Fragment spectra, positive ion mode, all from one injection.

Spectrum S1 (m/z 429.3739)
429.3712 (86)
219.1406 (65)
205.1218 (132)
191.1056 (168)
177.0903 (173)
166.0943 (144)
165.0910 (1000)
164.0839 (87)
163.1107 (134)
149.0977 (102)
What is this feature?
Composition C29H49O2+; not identified further. Class: Prenol lipids. This scan alone may not settle the call. Confidence 0.94. Elutes at 13.2 min.
Chance of each structure for C29H48O2 [M+H]+: 30% C=C(C)CCCC(C)CCCC(C)CCCC1(C)CCc2c(C)c(O)c(C)c(C)c2O1; 3% C=C(C)C(CCC(C)CCCC(C)C)CCC1(C)CCc2c(C)c(O)c(C)c(C)c2O1; 67% not listed
Annotated peaks: 165.0910: C10H13O2+; 177.0903: C11H13O2+; 205.1218: C13H17O2+; 429.3712: precursor

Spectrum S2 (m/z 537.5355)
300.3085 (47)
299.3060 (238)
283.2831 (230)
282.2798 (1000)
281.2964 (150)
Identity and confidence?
Tentatively N-[2-(hexadecanoylamino)ethyl]hexadecanamide, CCCCCCCCCCCCCCCC(=O)NCCNC(=O)CCCCCCCCCCCCCCC or a related isomer (C34H68N2O2, [M+H]+). Class: Fatty Acyls. Confidence 0.68. Elutes at 11.9 min.
Chance of each structure for C34H68N2O2 [M+H]+: 68% N-[2-(hexadecanoylamino)ethyl]hexadecanamide, CCCCCCCCCCCCCCCC(=O)NCCNC(=O)CCCCCCCCCCCCCCC; 32% not listed
Annotated peaks: 281.2964: C18H37N2+; 282.2798: C18H36NO+; 299.3060: C18H39N2O+

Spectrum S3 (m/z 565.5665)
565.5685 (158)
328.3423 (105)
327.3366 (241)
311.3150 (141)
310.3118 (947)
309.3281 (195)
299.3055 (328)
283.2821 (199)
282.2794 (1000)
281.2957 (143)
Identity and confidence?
Likely N-[2-(hexadecanoylamino)ethyl]octadecanamide, CCCCCCCCCCCCCCCCCC(=O)NCCNC(=O)CCCCCCCCCCCCCCC or a close isomer (C36H72N2O2, [M+H]+). Class: Fatty Acyls. Confidence 0.73. Elutes at 13.0 min.
Chance of each structure for C36H72N2O2 [M+H]+: 73% N-[2-(hexadecanoylamino)ethyl]octadecanamide, CCCCCCCCCCCCCCCCCC(=O)NCCNC(=O)CCCCCCCCCCCCCCC; 27% not listed
Annotated peaks: 281.2957: C18H37N2+; 282.2794: C18H36NO+; 299.3055: C18H39N2O+; 310.3118: C20H40NO+; 327.3366: C20H43N2O+; 565.5685: precursor

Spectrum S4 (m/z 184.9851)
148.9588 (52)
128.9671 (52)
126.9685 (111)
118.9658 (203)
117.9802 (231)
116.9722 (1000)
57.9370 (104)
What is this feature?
Reads as inorganic or metal-containing ion. Confidence 0.80. Elutes at 12.4 min.

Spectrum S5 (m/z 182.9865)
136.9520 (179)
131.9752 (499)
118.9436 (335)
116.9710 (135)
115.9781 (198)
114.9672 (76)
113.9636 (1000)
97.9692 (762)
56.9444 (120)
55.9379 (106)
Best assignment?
Reads as inorganic or metal-containing ion. Confidence 0.80. Elutes at 13.7 min.

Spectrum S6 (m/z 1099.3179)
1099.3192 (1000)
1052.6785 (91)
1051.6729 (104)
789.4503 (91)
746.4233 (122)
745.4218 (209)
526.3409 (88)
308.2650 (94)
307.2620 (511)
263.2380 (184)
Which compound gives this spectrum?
No formula scored well. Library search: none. Elutes at 12.7 min.

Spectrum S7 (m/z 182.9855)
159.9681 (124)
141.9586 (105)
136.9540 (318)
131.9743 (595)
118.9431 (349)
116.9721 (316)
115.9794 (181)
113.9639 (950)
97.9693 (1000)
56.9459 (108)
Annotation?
Reads as inorganic or metal-containing ion. Confidence 0.80. Elutes at 13.4 min.

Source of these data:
Source given for the study: food metagenome
Instrument: maXis
Preparation in this study: Standard ethanol extraction; C18 reversed-phase UHPLC on a Bruker maXis Impact, positive-mode LC-MS/MS.
Extract: ethanol
Method: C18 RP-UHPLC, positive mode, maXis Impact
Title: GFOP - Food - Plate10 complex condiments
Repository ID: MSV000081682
